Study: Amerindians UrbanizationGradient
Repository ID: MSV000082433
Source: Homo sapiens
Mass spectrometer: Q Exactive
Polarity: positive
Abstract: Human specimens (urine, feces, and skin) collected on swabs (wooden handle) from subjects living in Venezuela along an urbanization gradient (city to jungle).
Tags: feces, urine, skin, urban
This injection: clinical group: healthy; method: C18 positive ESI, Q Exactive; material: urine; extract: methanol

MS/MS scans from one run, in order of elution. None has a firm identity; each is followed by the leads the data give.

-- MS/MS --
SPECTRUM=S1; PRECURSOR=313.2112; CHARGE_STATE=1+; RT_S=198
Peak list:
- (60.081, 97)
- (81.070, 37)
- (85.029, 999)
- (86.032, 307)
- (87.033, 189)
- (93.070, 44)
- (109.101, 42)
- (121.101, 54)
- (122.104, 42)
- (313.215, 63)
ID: Low-mass fragments fit 121.101 C9H13+, 85.029 C4H5O2+, 60.081 C3H10N+. Possible markers: 85.029 (the acylcarnitine marker). No formula scored well. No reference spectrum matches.

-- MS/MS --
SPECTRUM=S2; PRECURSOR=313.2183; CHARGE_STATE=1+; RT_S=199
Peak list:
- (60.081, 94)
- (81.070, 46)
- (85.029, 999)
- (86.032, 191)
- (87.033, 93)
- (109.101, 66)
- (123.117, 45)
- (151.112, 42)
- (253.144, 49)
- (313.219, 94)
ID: Low-mass fragments fit 109.101 C8H13+, 85.029 C4H5O2+, 60.081 C3H10N+. Possible markers: 85.029 (the acylcarnitine marker). No formula scored well. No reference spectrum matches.

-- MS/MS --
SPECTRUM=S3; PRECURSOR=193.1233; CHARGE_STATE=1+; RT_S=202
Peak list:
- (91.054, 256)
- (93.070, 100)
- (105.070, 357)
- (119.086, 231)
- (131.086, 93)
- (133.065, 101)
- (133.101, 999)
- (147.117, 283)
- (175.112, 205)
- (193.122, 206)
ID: [M+H-H2O]+ of C12H18O3; probably Jasmonic acid, CCC=CCC1C(=O)CCC1CC(=O)O or a near isomer.
Candidates for C12H18O3 [M+H-H2O]+, with the chance of each: Jasmonic acid, CCC=CCC1C(=O)CCC1CC(=O)O: 46% | something else: 54%
Fragment ions: m/z 91.054 C7H7+ (loss of C5H10O2) | m/z 93.070 C7H9+ (loss of C5H8O2) | m/z 105.070 C8H9+ (loss of C4H8O2) | m/z 119.086 C9H11+ (loss of C3H6O2) | m/z 131.086 C10H11+ (loss of C2H6O2) | m/z 133.065 C9H9O+ (loss of C3H8O) | m/z 133.101 C10H13+ (loss of C2H4O2) | m/z 147.117 C11H15+ (loss of CH2O2) | m/z 175.112 C12H15O+ (loss of H2O) | m/z 193.122 C12H17O2+ precursor

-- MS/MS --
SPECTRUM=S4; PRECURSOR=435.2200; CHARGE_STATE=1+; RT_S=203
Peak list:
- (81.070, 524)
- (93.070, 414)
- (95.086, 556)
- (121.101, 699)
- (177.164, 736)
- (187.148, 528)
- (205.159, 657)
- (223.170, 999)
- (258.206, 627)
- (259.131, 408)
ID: Low-mass fragments fit 121.101 C9H13+, 95.086 C7H11+, 93.070 C7H9+, 81.070 C6H9+. No formula scored well. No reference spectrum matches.

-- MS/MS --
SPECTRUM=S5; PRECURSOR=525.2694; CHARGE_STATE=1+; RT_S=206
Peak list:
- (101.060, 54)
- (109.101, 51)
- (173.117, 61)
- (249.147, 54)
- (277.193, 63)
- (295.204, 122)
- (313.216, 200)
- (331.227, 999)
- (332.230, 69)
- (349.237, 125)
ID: C27H41O10+; most likely C27H40O10 as [M+H]+. No structure assigned.
Candidates, with the chance of each: CC12CC(=O)C3C(CCC4CC(OC5OC(C(=O)O)C(O)C(O)C5O)CCC43C)C1CCC2C(=O)CO as [M+H]+: 25% | CC12CC(=O)C3C(CCC4CC(O)CCC43C)C1CCC2C(=O)COC1OC(C(=O)O)C(O)C(O)C1O as [M+H]+: 9% | Cortolone-3-glucuronide, CC12CC(OC3OC(C(=O)O)C(O)C(O)C3O)CCC1CCC1C2C(=O)CC2(C)C1CCC2(O)C(O)CO as [M+H-H2O]+: 5% | something else: 61%
Fragment ions: m/z 101.060 C5H9O2+ | m/z 109.101 C8H13+ | m/z 173.117 C9H17O3+ | m/z 313.216 C21H29O2+ | m/z 331.227 C21H31O3+ (loss of C6H10O7) | m/z 349.237 C21H33O4+ (loss of C6H8O6)

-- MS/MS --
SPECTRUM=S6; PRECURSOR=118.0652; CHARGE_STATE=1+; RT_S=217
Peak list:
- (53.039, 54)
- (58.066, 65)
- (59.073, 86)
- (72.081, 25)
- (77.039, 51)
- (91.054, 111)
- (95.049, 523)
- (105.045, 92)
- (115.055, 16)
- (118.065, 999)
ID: Composition C8H8N+; not identified further.

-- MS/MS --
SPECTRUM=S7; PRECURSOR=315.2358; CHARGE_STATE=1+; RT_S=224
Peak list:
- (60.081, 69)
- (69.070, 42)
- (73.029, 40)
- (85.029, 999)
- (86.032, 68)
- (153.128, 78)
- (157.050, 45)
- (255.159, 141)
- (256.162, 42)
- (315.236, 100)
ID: Best ion formula, uncertain: C17H32NO4+. What was isolated is the M+1 isotope of that ion.

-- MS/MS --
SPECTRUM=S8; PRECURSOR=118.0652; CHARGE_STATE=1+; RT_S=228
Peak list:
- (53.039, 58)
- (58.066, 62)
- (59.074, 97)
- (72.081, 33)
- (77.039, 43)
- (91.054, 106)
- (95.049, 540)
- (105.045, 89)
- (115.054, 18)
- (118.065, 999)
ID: Composition C8H8N+; not identified further.

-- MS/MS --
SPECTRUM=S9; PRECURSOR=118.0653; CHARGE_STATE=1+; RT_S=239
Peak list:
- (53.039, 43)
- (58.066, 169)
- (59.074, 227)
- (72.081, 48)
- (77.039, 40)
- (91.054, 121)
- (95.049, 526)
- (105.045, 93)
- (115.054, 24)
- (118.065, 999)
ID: Composition C8H8N+; not identified further.

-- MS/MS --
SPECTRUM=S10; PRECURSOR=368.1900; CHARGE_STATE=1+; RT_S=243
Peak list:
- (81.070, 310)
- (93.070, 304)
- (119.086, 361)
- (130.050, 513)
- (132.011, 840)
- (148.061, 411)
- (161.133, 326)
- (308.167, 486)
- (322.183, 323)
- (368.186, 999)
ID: Formula candidates: C19H30NO4S+ (score 0.79, explains 100%). The first would be C19H29NO4S as [M+H]+. If C19H30NO4S+: fragments: 322.183 C18H28NO2S+, 308.167 C17H26NO2S+, 161.133 C12H17+, 148.061 C5H10NO4+, 132.011 C4H6NO2S+, 130.050 C5H8NO3+, 119.086 C9H11+, 93.070 C7H9+, 81.070 C6H9+. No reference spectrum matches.

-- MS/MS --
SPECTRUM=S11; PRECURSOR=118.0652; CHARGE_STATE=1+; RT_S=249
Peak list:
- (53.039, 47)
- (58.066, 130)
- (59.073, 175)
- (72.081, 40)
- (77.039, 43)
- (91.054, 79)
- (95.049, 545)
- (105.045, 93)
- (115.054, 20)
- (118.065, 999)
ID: Composition C8H8N+; not identified further.

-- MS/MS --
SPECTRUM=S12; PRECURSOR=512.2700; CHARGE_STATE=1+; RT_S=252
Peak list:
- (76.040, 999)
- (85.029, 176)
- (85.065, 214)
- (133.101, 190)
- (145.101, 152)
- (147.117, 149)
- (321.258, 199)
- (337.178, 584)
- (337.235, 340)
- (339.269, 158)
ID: Best ion formula, uncertain: C26H42NO7S+.
Candidates, with the chance of each: CC(CCC(=O)NCC(=O)O)C1CCC2C3CC=C4CC(OS(=O)(=O)O)CCC4(C)C3CCC12C as [M+H]+: 27% | CC(CCC(=O)NCC(=O)O)C1CCC2C3C(O)CC4CC(OS(=O)(=O)O)CCC4(C)C3CCC12C as [M+H-H2O]+: 5% | something else: 68%
Fragment ions: m/z 76.040 C2H6NO2+ | m/z 85.029 C4H5O2+ | m/z 85.065 C5H9O+ | m/z 133.101 C10H13+ | m/z 145.101 C11H13+ | m/z 147.117 C11H15+ | m/z 321.258 C24H33+ (loss of C2H9NO7S) | m/z 339.269 C24H35O+ (loss of C2H7NO6S)

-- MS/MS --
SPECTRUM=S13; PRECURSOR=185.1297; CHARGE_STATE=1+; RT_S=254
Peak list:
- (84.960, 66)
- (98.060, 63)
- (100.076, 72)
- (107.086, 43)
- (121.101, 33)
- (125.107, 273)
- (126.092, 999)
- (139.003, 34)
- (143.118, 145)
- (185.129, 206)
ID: [M+H]+ of C9H16N2O2; a weak lead is N-[3-(2-oxopyrrolidin-1-yl)propyl]acetamide, CC(=O)NCCCN1CCCC1=O or something close to it.
Candidates for C9H16N2O2 [M+H]+, with the chance of each: N-[3-(2-oxopyrrolidin-1-yl)propyl]acetamide, CC(=O)NCCCN1CCCC1=O: 46% | something else: 54%
Fragment ions: m/z 98.060 C5H8NO+ (loss of C4H9NO) | m/z 100.076 C5H10NO+ (loss of C4H7NO) | m/z 107.086 C8H11+ (loss of CH6N2O2) | m/z 125.107 C7H13N2+ (loss of C2H4O2) | m/z 126.092 C7H12NO+ (loss of C2H5NO) | m/z 143.118 C7H15N2O+ (loss of C2H2O) | m/z 185.129 C9H17N2O2+ precursor

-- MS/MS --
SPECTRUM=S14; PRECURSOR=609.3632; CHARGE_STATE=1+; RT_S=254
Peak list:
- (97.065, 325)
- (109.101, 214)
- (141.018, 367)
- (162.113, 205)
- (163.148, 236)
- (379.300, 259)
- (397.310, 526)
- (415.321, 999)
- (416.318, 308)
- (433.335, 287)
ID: C33H53O10+; most likely C33H52O10 as [M+H]+. No structure assigned.
Fragment ions: m/z 97.065 C6H9O+ | m/z 109.101 C8H13+ | m/z 141.018 C6H5O4+ | m/z 163.148 C12H19+ | m/z 379.300 C27H39O+ | m/z 397.310 C27H41O2+ | m/z 415.321 C27H43O3+ (loss of C6H10O7)

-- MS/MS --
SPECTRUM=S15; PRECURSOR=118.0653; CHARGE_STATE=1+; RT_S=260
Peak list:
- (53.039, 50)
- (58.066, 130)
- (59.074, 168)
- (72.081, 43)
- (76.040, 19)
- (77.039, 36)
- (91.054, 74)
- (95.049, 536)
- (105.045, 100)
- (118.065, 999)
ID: Composition C8H8N+; not identified further.

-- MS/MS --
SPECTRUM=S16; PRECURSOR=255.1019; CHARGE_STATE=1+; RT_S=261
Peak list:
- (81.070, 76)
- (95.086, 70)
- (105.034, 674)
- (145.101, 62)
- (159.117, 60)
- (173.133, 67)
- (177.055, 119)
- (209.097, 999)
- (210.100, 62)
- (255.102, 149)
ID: Likely Ketoprofen, CC(C(=O)O)c1cccc(C(=O)c2ccccc2)c1 (C16H14O3, [M+H]+).
Candidates for C16H14O3 [M+H]+, with the chance of each: Ketoprofen, CC(C(=O)O)c1cccc(C(=O)c2ccccc2)c1: 72% | something else: 28%
Fragment ions: m/z 81.070 C6H9+ (loss of C10H6O3) | m/z 105.034 C7H5O+ benzoyl | m/z 177.055 C10H9O3+ (loss of C6H6) | m/z 209.097 C15H13O+ (loss of CH2O2) | m/z 255.102 C16H15O3+ precursor

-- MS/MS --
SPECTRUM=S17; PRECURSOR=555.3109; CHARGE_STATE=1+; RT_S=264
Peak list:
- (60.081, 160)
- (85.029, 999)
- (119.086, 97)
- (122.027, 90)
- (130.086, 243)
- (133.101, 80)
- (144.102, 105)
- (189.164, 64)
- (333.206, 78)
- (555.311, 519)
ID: Low-mass fragments fit 144.102 C7H14NO2+, 133.101 C10H13+, 130.086 C6H12NO2+, 119.086 C9H11+, 85.029 C4H5O2+, 60.081 C3H10N+. Possible markers: 85.029 (the acylcarnitine marker). Formula candidates: C28H47N2O7S+ (score 0.23, explains 100%). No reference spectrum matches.

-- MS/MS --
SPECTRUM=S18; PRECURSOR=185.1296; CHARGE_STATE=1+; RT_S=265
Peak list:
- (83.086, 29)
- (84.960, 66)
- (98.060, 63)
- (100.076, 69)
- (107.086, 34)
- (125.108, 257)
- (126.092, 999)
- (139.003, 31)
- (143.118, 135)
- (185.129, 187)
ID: C9H17N2O2+; most likely C9H16N2O2 as [M+H]+. No structure assigned.
Candidates for C9H16N2O2 [M+H]+, with the chance of each: N-[3-(2-oxopyrrolidin-1-yl)propyl]acetamide, CC(=O)NCCCN1CCCC1=O: 43% | something else: 57%
Fragment ions: m/z 98.060 C5H8NO+ (loss of C4H9NO) | m/z 100.076 C5H10NO+ (loss of C4H7NO) | m/z 125.108 C7H13N2+ (loss of C2H4O2) | m/z 126.092 C7H12NO+ (loss of C2H5NO) | m/z 143.118 C7H15N2O+ (loss of C2H2O) | m/z 185.129 C9H17N2O2+ precursor

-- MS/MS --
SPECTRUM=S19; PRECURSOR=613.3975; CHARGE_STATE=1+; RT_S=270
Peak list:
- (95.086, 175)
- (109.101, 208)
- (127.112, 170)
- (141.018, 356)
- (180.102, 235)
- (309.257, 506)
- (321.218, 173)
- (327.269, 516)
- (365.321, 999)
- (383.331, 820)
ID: C33H57O10+; most likely C33H56O10 as [M+H]+. No structure assigned.
Fragment ions: m/z 95.086 C7H11+ | m/z 109.101 C8H13+ | m/z 127.112 C8H15O+ | m/z 141.018 C6H5O4+ | m/z 309.257 C23H33+ | m/z 327.269 C23H35O+ | m/z 383.331 C27H43O+

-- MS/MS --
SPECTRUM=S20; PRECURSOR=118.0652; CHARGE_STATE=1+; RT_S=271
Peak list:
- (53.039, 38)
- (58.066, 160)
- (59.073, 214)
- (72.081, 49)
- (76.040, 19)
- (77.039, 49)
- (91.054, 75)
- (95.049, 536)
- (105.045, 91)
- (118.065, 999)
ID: Composition C8H8N+; not identified further.

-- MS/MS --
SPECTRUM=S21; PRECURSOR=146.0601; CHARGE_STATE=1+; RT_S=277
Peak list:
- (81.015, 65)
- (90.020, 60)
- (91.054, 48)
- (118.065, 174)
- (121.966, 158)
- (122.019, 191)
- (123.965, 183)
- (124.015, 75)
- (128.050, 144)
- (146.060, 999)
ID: Best ion formula, uncertain: C9H8NO+.

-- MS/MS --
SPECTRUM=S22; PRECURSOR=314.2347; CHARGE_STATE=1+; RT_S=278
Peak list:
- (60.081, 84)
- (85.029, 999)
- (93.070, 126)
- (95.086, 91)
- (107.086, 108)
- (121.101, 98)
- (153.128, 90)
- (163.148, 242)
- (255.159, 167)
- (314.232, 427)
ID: Low-mass fragments fit 163.148 C12H19+, 153.128 C10H17O+, 121.101 C9H13+, 107.086 C8H11+, 95.086 C7H11+, 93.070 C7H9+, 85.029 C4H5O2+, 60.081 C3H10N+. Possible markers: 85.029 (the acylcarnitine marker). No formula scored well. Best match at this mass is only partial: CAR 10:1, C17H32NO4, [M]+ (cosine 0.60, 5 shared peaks). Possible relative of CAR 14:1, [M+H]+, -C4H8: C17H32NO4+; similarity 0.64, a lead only.

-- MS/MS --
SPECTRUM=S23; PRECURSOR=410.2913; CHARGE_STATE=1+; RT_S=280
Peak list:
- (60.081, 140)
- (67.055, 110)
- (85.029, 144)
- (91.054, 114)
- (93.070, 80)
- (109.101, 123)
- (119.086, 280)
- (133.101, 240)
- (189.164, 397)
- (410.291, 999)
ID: C23H40NO5+; most likely C23H39NO5 as [M+H]+. No structure assigned.
Fragment ions: m/z 60.081 C3H10N+ | m/z 67.055 C5H7+ | m/z 85.029 C4H5O2+ | m/z 91.054 C7H7+ | m/z 93.070 C7H9+ | m/z 109.101 C8H13+ | m/z 119.086 C9H11+ | m/z 133.101 C10H13+ | m/z 189.164 C14H21+ | m/z 410.291 C23H40NO5+ precursor

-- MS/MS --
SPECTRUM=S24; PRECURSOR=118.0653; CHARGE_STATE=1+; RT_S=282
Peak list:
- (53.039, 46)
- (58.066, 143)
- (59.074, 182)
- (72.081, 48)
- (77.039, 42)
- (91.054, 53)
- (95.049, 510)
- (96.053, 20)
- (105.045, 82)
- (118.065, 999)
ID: Composition C8H8N+; not identified further.

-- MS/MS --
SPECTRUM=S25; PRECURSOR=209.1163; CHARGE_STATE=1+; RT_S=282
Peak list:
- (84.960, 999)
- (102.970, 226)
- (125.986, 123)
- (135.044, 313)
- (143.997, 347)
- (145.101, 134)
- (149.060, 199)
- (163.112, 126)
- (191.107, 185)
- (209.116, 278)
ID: Best ion formula, uncertain: C12H17O3+. This scan alone may not settle the call. Some main peaks are unassigned, so the spectrum may be mixed.

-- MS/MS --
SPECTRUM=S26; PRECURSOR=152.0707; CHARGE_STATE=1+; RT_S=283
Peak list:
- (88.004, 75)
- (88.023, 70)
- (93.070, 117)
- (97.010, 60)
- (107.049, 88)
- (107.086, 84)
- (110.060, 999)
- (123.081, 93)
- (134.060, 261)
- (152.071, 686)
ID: C8H10NO2+; most likely C8H9NO2 as [M+H]+. No structure assigned.
Candidates for C8H9NO2 [M+H]+, with the chance of each: Acetaminophen, CC(=O)Nc1ccc(O)cc1: 25% | 3-Acetamidophenol, CC(=O)Nc1cccc(O)c1: 13% | N-(6-oxocyclohexa-1,4-dien-1-yl)acetamide, CC(=O)NC1=CCC=CC1=O: 3% | something else: 59%
Fragment ions: m/z 93.070 C7H9+ (loss of CHNO2) | m/z 107.049 C7H7O+ (loss of CH3NO) | m/z 110.060 C6H8NO+ (loss of C2H2O) | m/z 134.060 C8H8NO+ (loss of H2O) | m/z 152.071 C8H10NO2+ precursor

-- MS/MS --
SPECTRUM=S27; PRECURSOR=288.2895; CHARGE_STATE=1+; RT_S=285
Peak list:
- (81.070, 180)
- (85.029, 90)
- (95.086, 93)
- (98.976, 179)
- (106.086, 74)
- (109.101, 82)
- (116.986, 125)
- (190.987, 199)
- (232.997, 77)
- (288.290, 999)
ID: Best ion formula, uncertain: C17H38NO2+.
Fragment ions: m/z 81.070 C6H9+ | m/z 95.086 C7H11+ (loss of C10H27NO2) | m/z 106.086 C4H12NO2+ (loss of C13H26) | m/z 109.101 C8H13+ (loss of C9H25NO2) | m/z 288.290 C17H38NO2+ precursor

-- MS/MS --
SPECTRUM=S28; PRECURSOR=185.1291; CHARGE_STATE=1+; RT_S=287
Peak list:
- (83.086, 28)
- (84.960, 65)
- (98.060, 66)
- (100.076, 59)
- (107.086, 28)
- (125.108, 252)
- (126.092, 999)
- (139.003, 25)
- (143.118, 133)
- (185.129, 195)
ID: C9H17N2O2+; most likely C9H16N2O2 as [M+H]+. No structure assigned.
Candidates for C9H16N2O2 [M+H]+, with the chance of each: N-[3-(2-oxopyrrolidin-1-yl)propyl]acetamide, CC(=O)NCCCN1CCCC1=O: 43% | something else: 57%
Fragment ions: m/z 98.060 C5H8NO+ (loss of C4H9NO) | m/z 100.076 C5H10NO+ (loss of C4H7NO) | m/z 125.108 C7H13N2+ (loss of C2H4O2) | m/z 126.092 C7H12NO+ (loss of C2H5NO) | m/z 143.118 C7H15N2O+ (loss of C2H2O) | m/z 185.129 C9H17N2O2+ precursor

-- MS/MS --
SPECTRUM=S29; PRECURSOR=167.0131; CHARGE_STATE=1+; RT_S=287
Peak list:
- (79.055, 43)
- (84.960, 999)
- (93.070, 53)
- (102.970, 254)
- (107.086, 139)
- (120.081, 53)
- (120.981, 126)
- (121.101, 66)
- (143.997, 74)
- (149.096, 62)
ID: Reads as inorganic or metal-containing ion.

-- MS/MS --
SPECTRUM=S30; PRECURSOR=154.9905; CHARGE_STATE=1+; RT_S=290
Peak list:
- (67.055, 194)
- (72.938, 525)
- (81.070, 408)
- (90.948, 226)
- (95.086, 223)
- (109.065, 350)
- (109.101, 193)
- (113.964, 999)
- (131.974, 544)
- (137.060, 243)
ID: Reads as iron adduct ion (FeC4H7N2O+).

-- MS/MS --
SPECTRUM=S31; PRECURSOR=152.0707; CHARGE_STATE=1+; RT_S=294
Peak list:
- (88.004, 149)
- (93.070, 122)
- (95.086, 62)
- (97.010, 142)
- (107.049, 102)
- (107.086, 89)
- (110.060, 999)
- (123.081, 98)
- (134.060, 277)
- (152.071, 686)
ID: C8H10NO2+; most likely C8H9NO2 as [M+H]+. No structure assigned.
Candidates for C8H9NO2 [M+H]+, with the chance of each: Acetaminophen, CC(=O)Nc1ccc(O)cc1: 13% | something else: 87%
Fragment ions: m/z 93.070 C7H9+ (loss of CHNO2) | m/z 107.049 C7H7O+ (loss of CH3NO) | m/z 110.060 C6H8NO+ (loss of C2H2O) | m/z 134.060 C8H8NO+ (loss of H2O) | m/z 152.071 C8H10NO2+ precursor

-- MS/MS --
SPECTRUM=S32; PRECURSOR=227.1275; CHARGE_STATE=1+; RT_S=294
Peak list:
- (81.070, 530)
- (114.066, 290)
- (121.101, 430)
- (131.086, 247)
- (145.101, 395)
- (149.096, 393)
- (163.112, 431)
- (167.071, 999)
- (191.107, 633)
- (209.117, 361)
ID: Best ion formula, uncertain: C12H19O4+. This scan alone may not settle the call.
Fragment ions: m/z 81.070 C6H9+ (loss of C6H10O4) | m/z 121.101 C9H13+ (loss of C3H6O4) | m/z 131.086 C10H11+ (loss of C2H8O4) | m/z 145.101 C11H13+ (loss of CH6O4) | m/z 149.096 C10H13O+ (loss of C2H6O3) | m/z 163.112 C11H15O+ (loss of CH2O2 + H2O) | m/z 167.071 C9H11O3+ (loss of C3H8O) | m/z 191.107 C12H15O2+ (loss of 2 H2O) | m/z 209.117 C12H17O3+ (loss of H2O)

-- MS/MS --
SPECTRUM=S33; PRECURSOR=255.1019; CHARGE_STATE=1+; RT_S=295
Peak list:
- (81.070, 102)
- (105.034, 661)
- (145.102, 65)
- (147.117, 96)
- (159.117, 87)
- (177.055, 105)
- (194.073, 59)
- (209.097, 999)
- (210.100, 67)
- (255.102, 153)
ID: Likely Ketoprofen, CC(C(=O)O)c1cccc(C(=O)c2ccccc2)c1 (C16H14O3, [M+H]+).
Candidates for C16H14O3 [M+H]+, with the chance of each: Ketoprofen, CC(C(=O)O)c1cccc(C(=O)c2ccccc2)c1: 72% | something else: 28%
Fragment ions: m/z 81.070 C6H9+ (loss of C10H6O3) | m/z 105.034 C7H5O+ benzoyl | m/z 177.055 C10H9O3+ (loss of C6H6) | m/z 209.097 C15H13O+ (loss of CH2O2) | m/z 255.102 C16H15O3+ precursor

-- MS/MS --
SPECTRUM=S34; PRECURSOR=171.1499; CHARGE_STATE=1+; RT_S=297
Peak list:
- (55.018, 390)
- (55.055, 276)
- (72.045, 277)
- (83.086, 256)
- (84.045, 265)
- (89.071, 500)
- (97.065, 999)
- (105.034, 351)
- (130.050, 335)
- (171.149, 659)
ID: C9H19N2O+; most likely C9H18N2O as [M+H]+. No structure assigned. This scan alone may not settle the call.
Fragment ions: m/z 55.018 C3H3O+ (loss of C6H16N2) | m/z 55.055 C4H7+ (loss of C5H12N2O) | m/z 72.045 C3H6NO+ (loss of C6H13N) | m/z 83.086 C6H11+ (loss of C3H8N2O) | m/z 84.045 C4H6NO+ (loss of C5H13N) | m/z 89.071 C3H9N2O+ (loss of C6H10) | m/z 97.065 C6H9O+ (loss of C3H10N2) | m/z 171.149 C9H19N2O+ precursor
